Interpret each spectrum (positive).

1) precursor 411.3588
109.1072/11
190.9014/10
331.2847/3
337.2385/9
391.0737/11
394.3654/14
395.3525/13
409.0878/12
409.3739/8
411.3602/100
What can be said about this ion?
Tentative composition C29H47O+. A better scan would help confirm this. tR 9.8 min.

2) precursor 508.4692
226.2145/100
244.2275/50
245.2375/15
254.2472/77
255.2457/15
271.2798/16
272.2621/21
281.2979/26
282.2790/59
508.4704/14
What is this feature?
Likely the lipid Cer 32:2;O2 (C32H61NO3, [M+H]+). tR 9.7 min.
Fragment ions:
508.4704 C32H62NO3+ precursor
282.2790 C18H36NO+
254.2472 C16H32NO+
244.2275 C14H30NO2+
226.2145 C14H28NO+

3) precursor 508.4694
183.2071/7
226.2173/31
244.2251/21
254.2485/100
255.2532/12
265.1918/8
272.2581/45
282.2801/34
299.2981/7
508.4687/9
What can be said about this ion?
Likely the lipid Cer 32:2;O2 (C32H61NO3, [M+H]+). tR 9.8 min.
Fragment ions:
508.4687 C32H62NO3+ precursor
282.2801 C18H36NO+
272.2581 C16H34NO2+
254.2485 C16H32NO+
244.2251 C14H30NO2+
226.2173 C14H28NO+

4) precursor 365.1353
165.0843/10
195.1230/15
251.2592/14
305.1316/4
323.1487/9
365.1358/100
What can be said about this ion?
Tentative composition C20H22NaO5+. Another ion of the same compound would help confirm this. tR 9.8 min.

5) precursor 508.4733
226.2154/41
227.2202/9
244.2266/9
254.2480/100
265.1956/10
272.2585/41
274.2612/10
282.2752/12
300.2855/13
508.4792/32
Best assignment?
Tentative composition C32H62NO3+. tR 9.8 min.
Fragment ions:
272.2585 C16H34NO2+
254.2480 C16H32NO+
244.2266 C14H30NO2+
226.2154 C14H28NO+

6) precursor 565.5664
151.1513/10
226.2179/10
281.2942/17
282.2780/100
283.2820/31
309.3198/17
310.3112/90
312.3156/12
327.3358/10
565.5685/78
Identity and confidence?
Tentative composition C36H73N2O2+. tR 9.7 min.
Possible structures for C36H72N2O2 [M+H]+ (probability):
0.20 N-[2-(hexadecanoylamino)ethyl]octadecanamide, CCCCCCCCCCCCCCCCCC(=O)NCCNC(=O)CCCCCCCCCCCCCCC
0.11 N-[4-(hexadecanoylamino)butyl]hexadecanamide, CCCCCCCCCCCCCCCC(=O)NCCCCNC(=O)CCCCCCCCCCCCCCC
0.69 none of these
Fragment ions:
565.5685 C36H73N2O2+ precursor
327.3358 C20H43N2O+
310.3112 C20H40NO+
282.2780 C18H36NO+
281.2942 C18H37N2+
226.2179 C14H28NO+

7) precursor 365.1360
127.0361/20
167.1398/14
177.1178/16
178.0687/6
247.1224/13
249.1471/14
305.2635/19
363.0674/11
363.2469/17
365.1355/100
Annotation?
The ion is C20H22NaO5+. Another ion of the same compound would help confirm this. tR 9.8 min.

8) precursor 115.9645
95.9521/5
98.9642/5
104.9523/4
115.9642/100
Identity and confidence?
Reads as inorganic or metal-containing ion. tR 10.0 min.

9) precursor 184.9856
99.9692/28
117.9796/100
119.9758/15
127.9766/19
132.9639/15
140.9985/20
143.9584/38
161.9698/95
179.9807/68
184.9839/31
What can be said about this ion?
Reads as inorganic or metal-containing ion. tR 10.0 min.

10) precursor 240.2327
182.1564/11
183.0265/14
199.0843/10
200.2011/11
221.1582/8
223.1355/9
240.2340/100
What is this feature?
Tentative composition C15H30NO+. A better scan would help confirm this. tR 9.8 min.

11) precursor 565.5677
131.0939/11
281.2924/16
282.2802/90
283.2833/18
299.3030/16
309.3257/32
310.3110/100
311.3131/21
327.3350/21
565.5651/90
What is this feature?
[M+H]+ of C36H72N2O2; probably N-[2-(hexadecanoylamino)ethyl]octadecanamide, CCCCCCCCCCCCCCCCCC(=O)NCCNC(=O)CCCCCCCCCCCCCCC or a near isomer. tR 9.7 min.
Possible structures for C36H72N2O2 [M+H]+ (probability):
0.71 N-[2-(hexadecanoylamino)ethyl]octadecanamide, CCCCCCCCCCCCCCCCCC(=O)NCCNC(=O)CCCCCCCCCCCCCCC
0.29 none of these
Fragment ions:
565.5651 C36H73N2O2+ precursor
327.3350 C20H43N2O+
310.3110 C20H40NO+
309.3257 C20H41N2+
299.3030 C18H39N2O+
282.2802 C18H36NO+
281.2924 C18H37N2+

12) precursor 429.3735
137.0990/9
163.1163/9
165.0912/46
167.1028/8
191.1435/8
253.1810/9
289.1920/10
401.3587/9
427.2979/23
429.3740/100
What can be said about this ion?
Tentative composition C29H49O2+. tR 9.7 min.

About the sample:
Species: Homo sapiens
Instrument: maXis
Preparation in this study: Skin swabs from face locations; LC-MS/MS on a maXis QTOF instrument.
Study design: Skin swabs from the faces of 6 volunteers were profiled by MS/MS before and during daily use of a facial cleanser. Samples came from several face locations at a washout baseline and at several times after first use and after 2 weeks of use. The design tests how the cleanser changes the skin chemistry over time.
Material: facial skin swab
Time: day 1, 24 hours after first use
Treatment: Colgate facial cleanser
Study: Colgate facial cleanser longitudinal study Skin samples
Tags: Facial cleanser, skin, temporal
